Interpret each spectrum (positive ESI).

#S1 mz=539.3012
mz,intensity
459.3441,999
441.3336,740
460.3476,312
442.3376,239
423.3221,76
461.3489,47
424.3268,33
Composition C27H48NaO7S+; not identified further. A better scan would help confirm this. Elutes at 6.1 min.

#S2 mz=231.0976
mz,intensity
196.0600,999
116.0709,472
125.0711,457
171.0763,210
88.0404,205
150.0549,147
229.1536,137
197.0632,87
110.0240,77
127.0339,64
Composition C9H15N2O5+; not identified further. Class: Carboxylic acids and derivatives. A better scan would help confirm this. Elutes at 0.8 min.
Peaks:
- 88.0404 C3H6NO2+
- 110.0240 C5H4NO2+
- 116.0709 C5H10NO2+
- 125.0711 C6H9N2O+
- 150.0549 C8H8NO2+
- 171.0763 C7H11N2O3+

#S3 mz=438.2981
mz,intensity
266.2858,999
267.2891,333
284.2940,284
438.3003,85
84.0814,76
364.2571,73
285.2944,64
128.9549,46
Likely the lipid LPE O-16:1 (C21H44NO6P, [M+H]+). A better scan would help confirm this. Elutes at 6.7 min.
Peaks:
- 84.0814 C5H10N+
- 266.2858 C18H36N+
- 438.3003 C21H45NO6P+ (precursor)

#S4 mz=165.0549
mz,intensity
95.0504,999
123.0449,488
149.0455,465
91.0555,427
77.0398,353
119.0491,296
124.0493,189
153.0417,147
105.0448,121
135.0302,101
Ion formula probably C9H9O3+. Elutes at 0.9 min.
Peaks:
- 77.0398 C6H5+
- 91.0555 C7H7+
- 95.0504 C6H7O+
- 119.0491 C8H7O+
- 123.0449 C7H7O2+

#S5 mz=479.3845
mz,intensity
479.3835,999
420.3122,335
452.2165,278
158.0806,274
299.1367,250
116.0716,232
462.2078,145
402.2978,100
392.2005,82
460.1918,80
Ion formula probably C28H51N2O4+. A better scan would help confirm this. Elutes at 5.8 min.

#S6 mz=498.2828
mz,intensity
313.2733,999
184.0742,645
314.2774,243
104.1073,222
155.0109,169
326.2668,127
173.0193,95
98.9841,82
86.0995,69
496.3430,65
Composition C22H45NO9P+; not identified further. Elutes at 6.7 min.

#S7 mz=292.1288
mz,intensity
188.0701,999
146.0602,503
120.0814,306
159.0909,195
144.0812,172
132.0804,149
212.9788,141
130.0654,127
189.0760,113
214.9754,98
Composition C14H18N3O4+; not identified further. Elutes at 3.5 min.

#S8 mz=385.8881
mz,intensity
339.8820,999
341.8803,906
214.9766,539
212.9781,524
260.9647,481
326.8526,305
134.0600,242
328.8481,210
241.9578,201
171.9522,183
Reads as inorganic or metal-containing ion. Elutes at 3.7 min.

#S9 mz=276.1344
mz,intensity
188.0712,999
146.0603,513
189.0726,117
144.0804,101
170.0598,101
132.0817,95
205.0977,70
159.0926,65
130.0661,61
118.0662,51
Likely Alanyl-tryptophan, CC(N)C(=O)NC(Cc1c[nH]c2ccccc12)C(=O)O or a close isomer (C14H17N3O3, [M+H]+). Class: Carboxylic acids and derivatives. Elutes at 3.5 min.
Peaks:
- 118.0662 C8H8N+
- 130.0661 C9H8N+
- 132.0817 C9H10N+
- 144.0804 C10H10N+
- 146.0603 C9H8NO+
- 159.0926 C10H11N2+
- 170.0598 C11H8NO+
- 188.0712 C11H10NO2+
- 205.0977 C11H13N2O2+
Chance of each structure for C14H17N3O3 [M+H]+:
- Alanyl-tryptophan, CC(N)C(=O)NC(Cc1c[nH]c2ccccc12)C(=O)O: 71%
- not listed: 29%

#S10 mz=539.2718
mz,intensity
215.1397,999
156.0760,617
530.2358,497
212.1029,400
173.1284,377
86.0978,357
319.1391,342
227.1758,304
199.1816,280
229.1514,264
Not annotated. Elutes at 4.1 min.

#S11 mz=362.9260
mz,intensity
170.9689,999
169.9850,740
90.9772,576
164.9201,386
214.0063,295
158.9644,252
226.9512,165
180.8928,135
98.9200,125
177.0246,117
Reads as inorganic or metal-containing ion. Elutes at 0.5 min.

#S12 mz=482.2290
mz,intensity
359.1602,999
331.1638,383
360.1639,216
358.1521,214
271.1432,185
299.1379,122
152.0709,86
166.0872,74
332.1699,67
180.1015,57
C26H32N3O6+; most likely C26H31N3O6 as [M+H]+. No structure assigned. Class: Tetrapyrroles and derivatives. Elutes at 5.0 min.
Peaks:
- 152.0709 C8H10NO2+
- 166.0872 C9H12NO2+
- 271.1432 C13H21NO5+•
- 299.1379 C14H21NO6+•
- 359.1602 C19H23N2O5+

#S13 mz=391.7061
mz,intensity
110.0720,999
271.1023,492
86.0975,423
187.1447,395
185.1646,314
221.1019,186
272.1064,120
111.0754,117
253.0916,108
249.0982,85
Low-mass fragments fit 110.0720 C5H8N3+. Commonly read as 110.0720 (histidine immonium), though other structures fit. Elutes at 3.5 min.

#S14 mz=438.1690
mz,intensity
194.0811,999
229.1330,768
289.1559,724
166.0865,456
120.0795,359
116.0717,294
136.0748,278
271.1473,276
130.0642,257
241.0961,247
Ion formula probably C20H28N3O6S+. Elutes at 3.9 min.
Peaks:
- 116.0717 C5H10NO2+
- 166.0865 C9H12NO2+
- 194.0811 C10H12NO3+
- 241.0961 C11H15NO5+•
- 289.1559 C16H21N2O3+
Chance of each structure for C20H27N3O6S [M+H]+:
- CCc1c(C(=O)Nc2cc(S(=O)(=O)N(CC)CC)ccc2O)[nH]c(C)c1C(=O)CO: 15%
- not listed: 85%

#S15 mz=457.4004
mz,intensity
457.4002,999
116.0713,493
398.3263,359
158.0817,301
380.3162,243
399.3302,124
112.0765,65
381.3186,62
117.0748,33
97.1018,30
Low-mass fragments fit 158.0817 C7H12NO3+, 116.0713 C5H10NO2+, 112.0765 C6H10NO+, 97.1018 C7H13+. Elutes at 6.2 min.

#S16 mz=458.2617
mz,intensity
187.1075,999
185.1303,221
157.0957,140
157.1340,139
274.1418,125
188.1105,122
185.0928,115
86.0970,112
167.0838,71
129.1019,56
Tentatively CC(C)CC(NC(=O)C(C)NC(=O)C1CCCN1C(=O)C(N)CO)C(=O)NC(C)C(=O)O or a related isomer (C20H35N5O7, [M+H]+). Elutes at 3.3 min.
Peaks:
- 86.0970 C5H12N+
- 129.1019 C6H13N2O+
- 157.1340 C8H17N2O+
- 185.0928 C8H13N2O3+
- 187.1075 C8H15N2O3+

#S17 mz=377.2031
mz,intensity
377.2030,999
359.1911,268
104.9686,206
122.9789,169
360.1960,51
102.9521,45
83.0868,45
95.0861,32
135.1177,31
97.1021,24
Low-mass fragments fit 135.1177 C10H15+, 95.0861 C7H11+. Elutes at 5.5 min.

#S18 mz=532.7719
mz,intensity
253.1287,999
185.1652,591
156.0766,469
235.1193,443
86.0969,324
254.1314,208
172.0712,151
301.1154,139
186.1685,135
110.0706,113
Low-mass fragments fit 86.0969 C5H12N+. Commonly read as 86.0969 (leucine or isoleucine immonium), though other structures fit. Elutes at 3.5 min.

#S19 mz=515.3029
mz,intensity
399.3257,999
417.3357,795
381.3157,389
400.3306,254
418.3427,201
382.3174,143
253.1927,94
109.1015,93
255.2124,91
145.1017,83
C27H47O7S+; most likely C27H46O7S as [M+H]+. No structure assigned. Elutes at 5.8 min.

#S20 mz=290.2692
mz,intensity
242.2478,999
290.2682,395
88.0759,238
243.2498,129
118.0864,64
Ion formula probably C16H36NO3+. Elutes at 5.4 min.
Peaks:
- 88.0759 C4H10NO+
- 118.0864 C5H12NO2+
- 242.2478 C15H32NO+
- 290.2682 C16H36NO3+ (precursor)
Chance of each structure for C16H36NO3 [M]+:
- dodecyl-hydroxy-bis(2-hydroxyethyl)azanium, CCCCCCCCCCCC[N+](O)(CCO)CCO: 43%
- not listed: 57%

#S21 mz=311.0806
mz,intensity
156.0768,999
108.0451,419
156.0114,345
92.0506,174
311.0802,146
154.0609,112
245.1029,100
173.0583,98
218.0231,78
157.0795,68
Likely Sulfadimethoxine, COc1cc(NS(=O)(=O)c2ccc(N)cc2)nc(OC)n1 (C12H14N4O4S, [M+H]+). Class: Benzene and substituted derivatives. Elutes at 4.8 min.
Peaks:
- 92.0506 C6H6N+
- 108.0451 C6H6NO+
- 154.0609 C6H8N3O2+
- 156.0114 C6H6NO2S+
- 156.0768 C6H10N3O2+
- 218.0231 C6H8N3O4S+
- 311.0802 C12H15N4O4S+ (precursor)
Chance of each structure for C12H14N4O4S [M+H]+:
- Sulfadimethoxine, COc1cc(NS(=O)(=O)c2ccc(N)cc2)nc(OC)n1: 79%
- sulphamoprine, COc1cc(OC)nc(NS(=O)(=O)c2ccc(N)cc2)n1: 9%
- Sulfadoxine, COc1ncnc(NS(=O)(=O)c2ccc(N)cc2)c1OC: 5%
- not listed: 7%

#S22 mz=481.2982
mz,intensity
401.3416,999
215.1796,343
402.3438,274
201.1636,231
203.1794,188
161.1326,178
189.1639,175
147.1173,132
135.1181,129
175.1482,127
C27H45O5S+; most likely C27H48O7S as [M+H-2H2O]+. No structure assigned. Class: Steroids and steroid derivatives. Elutes at 6.1 min.
Peaks:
- 135.1181 C10H15+
- 147.1173 C11H15+
- 161.1326 C12H17+
- 175.1482 C13H19+
- 189.1639 C14H21+
- 201.1636 C15H21+
- 203.1794 C15H23+
- 215.1796 C16H23+
- 401.3416 C27H45O2+

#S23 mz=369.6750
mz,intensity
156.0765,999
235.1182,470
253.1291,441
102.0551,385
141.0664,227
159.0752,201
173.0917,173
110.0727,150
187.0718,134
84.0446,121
Low-mass fragments fit 141.0664 C6H9N2O2+, 102.0551 C4H8NO2+, 84.0446 C4H6NO+. Elutes at 3.2 min.

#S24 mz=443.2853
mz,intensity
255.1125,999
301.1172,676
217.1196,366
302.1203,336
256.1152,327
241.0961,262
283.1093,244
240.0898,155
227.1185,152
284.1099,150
Ion formula probably C21H39N4O6+. A better scan would help confirm this. Elutes at 3.6 min.

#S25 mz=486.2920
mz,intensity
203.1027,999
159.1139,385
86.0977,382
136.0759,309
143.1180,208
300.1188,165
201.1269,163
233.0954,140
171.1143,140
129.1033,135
Ion formula probably C22H40N5O7+. Elutes at 3.9 min.
Peaks:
- 86.0977 C5H12N+
- 129.1033 C6H13N2O+
- 136.0759 C8H10NO+
- 143.1180 C7H15N2O+
- 159.1139 C7H15N2O2+
- 201.1269 C12H15N3+•
- 203.1027 C8H15N2O4+
- 233.0954 C15H11N3+•

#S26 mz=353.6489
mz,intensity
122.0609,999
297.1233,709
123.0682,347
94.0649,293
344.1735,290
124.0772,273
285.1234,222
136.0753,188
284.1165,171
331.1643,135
Low-mass fragments fit 122.0609 C7H8NO+, 94.0649 C6H8N+. Elutes at 4.4 min.

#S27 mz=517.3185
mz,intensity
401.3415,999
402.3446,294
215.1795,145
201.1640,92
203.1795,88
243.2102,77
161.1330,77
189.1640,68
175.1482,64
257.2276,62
C27H49O7S+; most likely C27H48O7S as [M+H]+. No structure assigned. Elutes at 6.1 min.

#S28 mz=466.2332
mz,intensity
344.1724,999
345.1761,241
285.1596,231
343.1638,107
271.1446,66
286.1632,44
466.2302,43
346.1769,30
Ion formula probably C26H32N3O5+. May be an in-source fragment. Elutes at 4.5 min.

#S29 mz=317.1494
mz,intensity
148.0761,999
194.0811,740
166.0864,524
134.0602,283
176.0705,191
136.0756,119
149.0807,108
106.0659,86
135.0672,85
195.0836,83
C17H21N2O4+; most likely C17H20N2O4 as [M+H]+. No structure assigned. Elutes at 4.6 min.
Peaks:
- 106.0659 C7H8N+
- 134.0602 C8H8NO+
- 136.0756 C8H10NO+
- 148.0761 C9H10NO+
- 166.0864 C9H12NO2+
- 176.0705 C10H10NO2+
- 194.0811 C10H12NO3+
Chance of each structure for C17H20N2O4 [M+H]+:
- Cc1c(C=O)[nH]c(Cc2[nH]c(C=O)c(C)c2CCC(=O)O)c1C (in silico): 13%
- Cc1c(C=O)[nH]c(Cc2[nH]c(C=O)c(CCC(=O)O)c2C)c1C (in silico): 3%
- not listed: 84%

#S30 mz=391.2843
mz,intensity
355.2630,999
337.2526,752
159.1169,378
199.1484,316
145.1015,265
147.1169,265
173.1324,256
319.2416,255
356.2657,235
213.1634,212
Composition C24H39O4+; not identified further. Elutes at 6.0 min.
Peaks:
- 145.1015 C11H13+
- 147.1169 C11H15+
- 159.1169 C12H15+
- 173.1324 C13H17+
- 199.1484 C15H19+
- 337.2526 C24H33O+

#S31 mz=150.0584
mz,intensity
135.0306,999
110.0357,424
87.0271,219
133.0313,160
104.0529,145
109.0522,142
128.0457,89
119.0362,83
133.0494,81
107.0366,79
Composition C5H12NO2S+; not identified further. Much of the strong signal is not assigned to this ion. Elutes at 0.8 min.

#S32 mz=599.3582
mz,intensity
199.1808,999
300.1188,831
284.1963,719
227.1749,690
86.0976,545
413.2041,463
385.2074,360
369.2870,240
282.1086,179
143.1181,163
Low-mass fragments fit 143.1181 C7H15N2O+. Elutes at 4.4 min.

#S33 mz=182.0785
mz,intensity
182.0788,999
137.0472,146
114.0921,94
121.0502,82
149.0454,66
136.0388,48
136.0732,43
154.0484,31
C7H13NNaO3+; most likely C7H13NO3 as [M+Na]+. No structure assigned. Elutes at 0.6 min.
Peaks:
- 114.0921 C6H12NO+
- 136.0732 C6H11NNaO+
- 154.0484 C5H9NNaO3+
- 182.0788 C7H13NNaO3+ (precursor)

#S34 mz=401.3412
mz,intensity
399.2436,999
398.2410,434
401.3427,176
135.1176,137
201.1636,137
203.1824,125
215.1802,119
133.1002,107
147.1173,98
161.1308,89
Composition C27H45O2+; not identified further. A better scan would help confirm this. Much of the strong signal is not assigned to this ion. Elutes at 6.1 min.

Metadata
Sample origin: Kyphosus vaigiensis
Instrument: maXis
Preparation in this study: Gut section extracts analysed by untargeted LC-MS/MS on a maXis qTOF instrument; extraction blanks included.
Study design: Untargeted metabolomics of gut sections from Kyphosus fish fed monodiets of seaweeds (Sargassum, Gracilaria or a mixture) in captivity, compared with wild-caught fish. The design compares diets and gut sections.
Treatment: Gracilaria diet
Setting: farmed
Material: gut (foregut or midgut)
Study: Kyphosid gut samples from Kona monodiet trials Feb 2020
Tags: fish, seaweed, digestion, metabolomics
